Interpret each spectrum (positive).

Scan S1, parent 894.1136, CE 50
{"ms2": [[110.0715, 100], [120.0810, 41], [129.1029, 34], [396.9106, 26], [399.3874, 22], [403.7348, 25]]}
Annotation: Small ions: 120.0810 C8H10N+, 110.0715 C5H8N3+. Commonly read as 120.0810 (phenylalanine immonium), 110.0715 (histidine immonium), though other structures fit. The spectrum may be mixed. Retention 12.8 min.

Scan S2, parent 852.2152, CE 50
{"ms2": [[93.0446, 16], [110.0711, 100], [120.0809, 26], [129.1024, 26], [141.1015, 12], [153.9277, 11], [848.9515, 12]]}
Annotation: Small ions: 129.1024 C6H13N2O+, 120.0809 C8H10N+, 110.0711 C5H8N3+, 93.0446 C5H5N2+. Commonly read as 120.0809 (phenylalanine immonium), 110.0711 (histidine immonium), though other structures fit. Retention 14.3 min.

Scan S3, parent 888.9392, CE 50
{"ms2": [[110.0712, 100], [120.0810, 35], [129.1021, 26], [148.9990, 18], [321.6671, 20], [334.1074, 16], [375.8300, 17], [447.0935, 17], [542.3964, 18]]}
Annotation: Small ions: 129.1021 C6H13N2O+, 120.0810 C8H10N+, 110.0712 C5H8N3+. Commonly read as 120.0810 (phenylalanine immonium), 110.0712 (histidine immonium), though other structures fit. The spectrum may be mixed. Retention 14.9 min.

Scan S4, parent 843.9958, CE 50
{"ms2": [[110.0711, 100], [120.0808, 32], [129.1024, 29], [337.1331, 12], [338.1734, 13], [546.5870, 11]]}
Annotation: Small ions: 129.1024 C6H13N2O+, 120.0808 C8H10N+, 110.0711 C5H8N3+. Commonly read as 120.0808 (phenylalanine immonium), 110.0711 (histidine immonium), though other structures fit. The spectrum may be mixed. Retention 13.9 min.

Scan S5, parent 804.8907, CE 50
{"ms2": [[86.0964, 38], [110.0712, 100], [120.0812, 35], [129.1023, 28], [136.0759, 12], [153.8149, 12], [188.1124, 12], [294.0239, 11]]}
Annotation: Small ions: 136.0759 C8H10NO+, 129.1023 C6H13N2O+, 110.0712 C5H8N3+, 86.0964 C5H12N+. Commonly read as 110.0712 (histidine immonium), 86.0964 (leucine or isoleucine immonium), though other structures fit. Retention 14.4 min.

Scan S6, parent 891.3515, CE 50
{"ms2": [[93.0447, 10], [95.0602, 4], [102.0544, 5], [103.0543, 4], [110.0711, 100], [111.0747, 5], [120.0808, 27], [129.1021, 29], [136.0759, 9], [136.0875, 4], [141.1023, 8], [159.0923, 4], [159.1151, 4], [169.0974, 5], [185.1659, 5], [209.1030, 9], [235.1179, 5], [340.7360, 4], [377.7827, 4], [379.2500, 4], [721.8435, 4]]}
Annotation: Small ions: 141.1023 C7H13N2O+, 136.0759 C8H10NO+, 129.1021 C6H13N2O+, 120.0808 C8H10N+, 110.0711 C5H8N3+, 93.0447 C5H5N2+. Commonly read as 120.0808 (phenylalanine immonium), 110.0711 (histidine immonium), though other structures fit. Retention 13.2 min.

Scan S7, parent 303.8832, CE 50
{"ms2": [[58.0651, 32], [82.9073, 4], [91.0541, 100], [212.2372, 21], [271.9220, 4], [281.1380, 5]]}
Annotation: Small ions: 91.0541 C7H7+, 58.0651 C3H8N+. Commonly read as 91.0541 (benzyl or tropylium), though other structures fit. The spectrum may be mixed. Retention 14.0 min.

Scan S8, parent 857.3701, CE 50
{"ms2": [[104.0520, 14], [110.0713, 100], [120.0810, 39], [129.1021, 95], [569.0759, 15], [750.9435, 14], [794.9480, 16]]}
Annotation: Small ions: 129.1021 C6H13N2O+, 120.0810 C8H10N+, 110.0713 C5H8N3+. Commonly read as 120.0810 (phenylalanine immonium), 110.0713 (histidine immonium), though other structures fit. The spectrum may be mixed. Retention 15.1 min.

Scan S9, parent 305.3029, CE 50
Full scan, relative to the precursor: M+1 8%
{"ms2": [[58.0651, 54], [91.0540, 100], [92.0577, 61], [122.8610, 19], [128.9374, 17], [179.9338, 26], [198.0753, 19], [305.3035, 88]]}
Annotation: Benzododecinium, CCCCCCCCCCCC[N+](C)(C)Cc1ccccc1 or a close isomer (C21H38N, [M]+). Likely class: Benzene and substituted derivatives. The selected precursor is its M+1 isotope peak. Retention 12.5 min.

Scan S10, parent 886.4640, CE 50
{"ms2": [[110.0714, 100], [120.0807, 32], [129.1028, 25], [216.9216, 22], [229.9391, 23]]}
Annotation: Small ions: 120.0807 C8H10N+, 110.0714 C5H8N3+. Commonly read as 120.0807 (phenylalanine immonium), 110.0714 (histidine immonium), though other structures fit. Retention 14.9 min.

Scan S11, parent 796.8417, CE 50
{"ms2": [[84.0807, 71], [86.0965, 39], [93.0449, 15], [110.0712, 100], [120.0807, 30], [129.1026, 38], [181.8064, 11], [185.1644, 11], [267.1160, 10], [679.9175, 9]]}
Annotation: Small ions: 129.1026 C6H13N2O+, 120.0807 C8H10N+, 110.0712 C5H8N3+, 93.0449 C5H5N2+, 86.0965 C5H12N+, 84.0807 C5H10N+. Commonly read as 120.0807 (phenylalanine immonium), 110.0712 (histidine immonium), 86.0965 (leucine or isoleucine immonium), though other structures fit. Retention 12.9 min.

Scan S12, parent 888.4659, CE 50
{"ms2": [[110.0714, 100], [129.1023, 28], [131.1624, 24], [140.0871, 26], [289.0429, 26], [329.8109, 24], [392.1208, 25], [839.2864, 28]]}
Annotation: Small ions: 129.1023 C6H13N2O+, 110.0714 C5H8N3+. Commonly read as 110.0714 (histidine immonium), though other structures fit. Retention 14.6 min.

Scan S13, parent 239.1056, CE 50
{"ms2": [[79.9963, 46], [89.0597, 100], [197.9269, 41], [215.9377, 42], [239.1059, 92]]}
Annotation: Best ion formula, uncertain: C8H19N2O4S+. The spectrum may be mixed. Retention 13.6 min.

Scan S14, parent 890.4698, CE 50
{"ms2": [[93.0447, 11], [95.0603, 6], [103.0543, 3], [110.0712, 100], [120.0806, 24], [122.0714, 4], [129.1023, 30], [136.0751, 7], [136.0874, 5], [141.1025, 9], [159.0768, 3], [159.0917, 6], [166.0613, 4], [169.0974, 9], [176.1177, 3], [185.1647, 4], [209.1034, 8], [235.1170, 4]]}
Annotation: Small ions: 169.0974 C8H13N2O2+, 159.0917 C10H11N2+, 141.1025 C7H13N2O+, 136.0751 C8H10NO+, 129.1023 C6H13N2O+, 120.0806 C8H10N+, 110.0712 C5H8N3+, 95.0603 C5H7N2+, 93.0447 C5H5N2+. Commonly read as 120.0806 (phenylalanine immonium), 110.0712 (histidine immonium), though other structures fit. The spectrum may be mixed. Retention 13.1 min.

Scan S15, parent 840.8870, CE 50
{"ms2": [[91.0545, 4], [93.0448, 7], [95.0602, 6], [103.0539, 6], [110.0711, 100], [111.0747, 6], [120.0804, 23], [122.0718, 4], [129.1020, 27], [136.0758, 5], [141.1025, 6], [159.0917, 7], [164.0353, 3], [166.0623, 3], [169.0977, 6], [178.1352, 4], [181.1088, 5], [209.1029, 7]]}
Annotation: Small ions: 159.0917 C10H11N2+, 141.1025 C7H13N2O+, 136.0758 C8H10NO+, 129.1020 C6H13N2O+, 120.0804 C8H10N+, 110.0711 C5H8N3+, 103.0539 C8H7+, 95.0602 C5H7N2+, 93.0448 C5H5N2+. Commonly read as 120.0804 (phenylalanine immonium), 110.0711 (histidine immonium), though other structures fit. The spectrum may be mixed. Retention 13.8 min.

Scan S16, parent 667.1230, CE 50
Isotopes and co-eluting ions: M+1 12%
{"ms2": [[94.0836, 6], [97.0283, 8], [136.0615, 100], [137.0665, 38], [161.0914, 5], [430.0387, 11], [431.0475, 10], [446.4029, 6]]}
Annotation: Small ions: 136.0615 C5H6N5+, 97.0283 C5H5O2+. Commonly read as 136.0615 (protonated adenine), though other structures fit. Retention 12.3 min.

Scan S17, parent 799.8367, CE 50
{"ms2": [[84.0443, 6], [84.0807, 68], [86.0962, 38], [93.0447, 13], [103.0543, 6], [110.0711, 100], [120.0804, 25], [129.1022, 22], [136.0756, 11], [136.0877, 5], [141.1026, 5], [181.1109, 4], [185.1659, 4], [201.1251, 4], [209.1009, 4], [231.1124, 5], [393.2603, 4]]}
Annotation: Small ions: 136.0756 C8H10NO+, 129.1022 C6H13N2O+, 120.0804 C8H10N+, 110.0711 C5H8N3+, 103.0543 C8H7+, 93.0447 C5H5N2+, 86.0962 C5H12N+, 84.0807 C5H10N+, 84.0443 C4H6NO+. Commonly read as 120.0804 (phenylalanine immonium), 110.0711 (histidine immonium), 86.0962 (leucine or isoleucine immonium), though other structures fit. The spectrum may be mixed. Retention 14.8 min.

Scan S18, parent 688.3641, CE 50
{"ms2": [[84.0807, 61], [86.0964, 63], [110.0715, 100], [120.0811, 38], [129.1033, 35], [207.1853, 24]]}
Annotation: Small ions: 120.0811 C8H10N+, 110.0715 C5H8N3+, 86.0964 C5H12N+, 84.0807 C5H10N+. Commonly read as 120.0811 (phenylalanine immonium), 110.0715 (histidine immonium), 86.0964 (leucine or isoleucine immonium), though other structures fit. The spectrum may be mixed. Retention 14.4 min.

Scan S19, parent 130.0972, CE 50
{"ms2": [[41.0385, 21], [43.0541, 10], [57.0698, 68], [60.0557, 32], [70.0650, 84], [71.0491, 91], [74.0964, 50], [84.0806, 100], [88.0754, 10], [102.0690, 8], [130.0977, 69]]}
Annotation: Composition C5H12N3O+; not identified further. May be an in-source fragment. The spectrum may be mixed. Retention 13.2 min.
Annotated peaks: 41.0385: C3H5+ loss of C2H7N3O; 43.0541: C3H7+ loss of C2H5N3O; 57.0698: C4H9+ loss of CH3N3O; 70.0650: C4H8N+ loss of CH4N2O; 71.0491: C4H7O+ loss of CH5N3; 74.0964: C4H12N+ loss of CN2O; 88.0754: C4H10NO+ loss of CH2N2; 130.0977: precursor

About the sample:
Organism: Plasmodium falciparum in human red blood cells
Mass spectrometer: Thermo Orbitrap Exploris 240
Material: red blood cells
Health: infected
Time: 8 h
Treatment: vehicle (DMSO)
Strain: PfD7-GFP
Sample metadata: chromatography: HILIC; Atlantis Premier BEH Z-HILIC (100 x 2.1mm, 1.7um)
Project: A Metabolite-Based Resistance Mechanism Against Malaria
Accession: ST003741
